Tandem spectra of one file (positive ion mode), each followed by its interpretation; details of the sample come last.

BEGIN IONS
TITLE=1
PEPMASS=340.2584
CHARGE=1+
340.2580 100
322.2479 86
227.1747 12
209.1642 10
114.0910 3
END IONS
Mass differences fit H2O to 322.2479. [M+H]+ of C18H33N3O3, probably O=C1CCCCCNC(=O)CCCCCNC(=O)CCCCCN1. Likely class: Lactams. (p = 0.75). RT 3.7 min.
Chance of each structure for C18H33N3O3 [M+H]+: O=C1CCCCCNC(=O)CCCCCNC(=O)CCCCCN1 75%; other 25%

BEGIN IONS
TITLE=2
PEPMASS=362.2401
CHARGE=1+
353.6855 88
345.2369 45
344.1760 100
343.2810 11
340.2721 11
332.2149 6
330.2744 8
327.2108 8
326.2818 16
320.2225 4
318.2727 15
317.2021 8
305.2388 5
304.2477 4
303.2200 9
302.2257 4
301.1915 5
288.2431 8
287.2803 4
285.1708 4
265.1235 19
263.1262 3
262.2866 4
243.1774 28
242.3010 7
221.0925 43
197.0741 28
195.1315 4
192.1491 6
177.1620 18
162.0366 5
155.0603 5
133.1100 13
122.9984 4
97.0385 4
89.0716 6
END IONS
Composition C18H33N3NaO3+; not identified further. This ion alone may not settle the call. RT 3.7 min.

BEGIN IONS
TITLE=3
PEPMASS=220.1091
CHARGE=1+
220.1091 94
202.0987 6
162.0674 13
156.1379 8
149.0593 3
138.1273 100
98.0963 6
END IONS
Fragments with one fitting formula: 156.1379 C9H18NO+, 138.1273 C9H16N+, 98.0963 C6H12N+. Candidate ion formulas, none certain: C10H19ClNO2+ (95% of fragment height). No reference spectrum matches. RT 4.0 min.

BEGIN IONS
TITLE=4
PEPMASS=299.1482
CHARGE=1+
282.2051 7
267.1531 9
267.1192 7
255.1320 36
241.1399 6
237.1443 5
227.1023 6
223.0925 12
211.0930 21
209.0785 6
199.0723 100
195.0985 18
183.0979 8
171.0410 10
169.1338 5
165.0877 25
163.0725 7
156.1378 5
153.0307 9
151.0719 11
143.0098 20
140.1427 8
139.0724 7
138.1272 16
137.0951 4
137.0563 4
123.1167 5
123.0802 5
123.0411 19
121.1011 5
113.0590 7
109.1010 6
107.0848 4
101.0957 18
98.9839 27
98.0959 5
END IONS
Fragments with one fitting formula: 140.1427 C9H18N+, 138.1272 C9H16N+, 101.0957 C6H13O+. Formula: undetermined. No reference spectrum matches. RT 4.3 min.

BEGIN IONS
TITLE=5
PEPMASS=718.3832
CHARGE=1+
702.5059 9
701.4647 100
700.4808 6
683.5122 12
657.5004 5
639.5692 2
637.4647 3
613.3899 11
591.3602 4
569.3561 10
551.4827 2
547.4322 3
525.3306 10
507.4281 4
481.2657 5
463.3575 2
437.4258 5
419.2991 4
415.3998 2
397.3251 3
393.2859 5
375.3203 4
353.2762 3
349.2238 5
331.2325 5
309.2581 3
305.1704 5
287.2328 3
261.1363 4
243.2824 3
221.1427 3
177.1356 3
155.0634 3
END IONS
Ion formula probably C31H60NO17+. A better scan would help confirm this. Some main peaks are unassigned, so the spectrum may be mixed. RT 4.4 min.

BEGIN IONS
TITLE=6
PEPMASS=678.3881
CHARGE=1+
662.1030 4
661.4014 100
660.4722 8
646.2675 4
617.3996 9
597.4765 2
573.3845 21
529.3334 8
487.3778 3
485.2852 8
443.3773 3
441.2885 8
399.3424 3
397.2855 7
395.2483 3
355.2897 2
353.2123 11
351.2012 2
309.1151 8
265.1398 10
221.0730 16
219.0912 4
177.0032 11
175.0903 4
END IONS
Composition C29H60NO16+; not identified further. A better scan would help confirm this. Some main peaks are unassigned, so the spectrum may be mixed. RT 4.5 min.

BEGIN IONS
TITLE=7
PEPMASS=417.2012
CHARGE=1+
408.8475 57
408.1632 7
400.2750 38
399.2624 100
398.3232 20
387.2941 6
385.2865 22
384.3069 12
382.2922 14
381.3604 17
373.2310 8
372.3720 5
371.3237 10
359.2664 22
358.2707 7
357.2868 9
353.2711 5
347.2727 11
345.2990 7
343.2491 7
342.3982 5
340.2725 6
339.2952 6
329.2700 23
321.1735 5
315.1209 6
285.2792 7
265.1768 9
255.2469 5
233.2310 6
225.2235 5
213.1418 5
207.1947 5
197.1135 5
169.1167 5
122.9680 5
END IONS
Ion formula probably C22H29N2O6+. This ion alone may not settle the call. Some main peaks are unassigned, so the spectrum may be mixed. RT 5.2 min.

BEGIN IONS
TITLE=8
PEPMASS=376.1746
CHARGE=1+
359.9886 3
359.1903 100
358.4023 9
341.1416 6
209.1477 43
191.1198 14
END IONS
Ion formula probably C20H26NO6+. A better scan would help confirm this. Some main peaks are unassigned, so the spectrum may be mixed. RT 5.2 min.

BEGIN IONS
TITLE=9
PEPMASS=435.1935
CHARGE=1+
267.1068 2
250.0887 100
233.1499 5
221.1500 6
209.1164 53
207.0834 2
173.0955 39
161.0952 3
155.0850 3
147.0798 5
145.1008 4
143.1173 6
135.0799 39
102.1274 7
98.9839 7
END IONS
Fragments with one fitting formula: 143.1173 C7H15N2O+, 135.0799 C9H11O+, 102.1274 C6H16N+. Formula: undetermined. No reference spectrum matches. RT 5.4 min.

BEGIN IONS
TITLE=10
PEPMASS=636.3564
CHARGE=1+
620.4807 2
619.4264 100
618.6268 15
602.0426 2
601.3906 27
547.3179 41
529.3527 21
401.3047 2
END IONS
Composition C30H54NO13+; not identified further. A better scan would help confirm this. Some main peaks are unassigned, so the spectrum may be mixed. RT 5.5 min.

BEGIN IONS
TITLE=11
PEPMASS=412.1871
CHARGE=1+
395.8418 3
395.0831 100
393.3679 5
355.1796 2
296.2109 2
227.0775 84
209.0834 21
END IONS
Composition C21H31ClNO5+; not identified further. Likely class: Benzene and substituted derivatives. A better scan would help confirm this. (p = 0.97). RT 5.9 min.

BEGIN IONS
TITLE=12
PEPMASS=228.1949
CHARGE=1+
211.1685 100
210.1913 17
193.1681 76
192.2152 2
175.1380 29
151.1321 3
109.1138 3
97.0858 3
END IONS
Mass differences fit NH3 to 211.1685. Composition C13H26NO2+; not identified further. A better scan would help confirm this. Some main peaks are unassigned, so the spectrum may be mixed. RT 6.0 min.

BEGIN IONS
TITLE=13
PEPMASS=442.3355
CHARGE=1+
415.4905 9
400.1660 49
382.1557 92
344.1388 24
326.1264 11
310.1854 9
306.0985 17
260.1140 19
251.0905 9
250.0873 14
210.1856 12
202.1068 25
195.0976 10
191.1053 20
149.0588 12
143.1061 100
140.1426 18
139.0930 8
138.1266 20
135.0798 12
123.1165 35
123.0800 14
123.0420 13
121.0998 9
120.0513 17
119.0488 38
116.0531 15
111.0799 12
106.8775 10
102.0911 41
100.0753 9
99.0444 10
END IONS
Fragments with one fitting formula: 143.1061 C8H15O2+, 123.1165 C9H15+, 102.0911 C5H12NO+. Formula: undetermined. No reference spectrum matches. RT 6.1 min.

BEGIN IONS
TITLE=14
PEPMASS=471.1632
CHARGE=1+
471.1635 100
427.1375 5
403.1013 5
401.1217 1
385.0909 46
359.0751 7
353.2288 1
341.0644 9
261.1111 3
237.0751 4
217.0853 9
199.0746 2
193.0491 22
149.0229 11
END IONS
Ion C25H27O9+, likely [M+H]+ of C25H26O9; structure open. (p = 0.83). RT 6.2 min.

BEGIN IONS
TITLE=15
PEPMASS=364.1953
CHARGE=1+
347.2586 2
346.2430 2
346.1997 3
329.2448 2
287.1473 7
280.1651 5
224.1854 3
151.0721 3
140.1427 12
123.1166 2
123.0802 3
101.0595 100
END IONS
Candidate ion formulas, none certain: C16H30NO8+ (64% of fragment height). Under C16H30NO8+: fragments: 287.1473 C14H23O6+, 101.0595 C5H9O2+. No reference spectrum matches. RT 6.2 min.

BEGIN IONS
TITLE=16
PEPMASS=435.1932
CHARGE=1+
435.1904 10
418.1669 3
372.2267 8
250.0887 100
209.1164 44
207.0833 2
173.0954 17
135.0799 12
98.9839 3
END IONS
Candidate ion formulas, none certain: C22H31N2O5S+ (87% of fragment height). The first would be C22H30N2O5S as [M+H]+. Under C22H31N2O5S+: peaks explained: 250.0887 C13H16NO2S+, 209.1164 C12H17O3+. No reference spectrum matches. RT 6.4 min.

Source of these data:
Organism: Homo sapiens
MS platform: LTQ Orbitrap Velos
Run details: time: 0 h; treatment: icMERS-CoV infection; method: lipidomics LC-MS/MS, HSST3 column, positive mode; material: primary lung fibroblasts
Data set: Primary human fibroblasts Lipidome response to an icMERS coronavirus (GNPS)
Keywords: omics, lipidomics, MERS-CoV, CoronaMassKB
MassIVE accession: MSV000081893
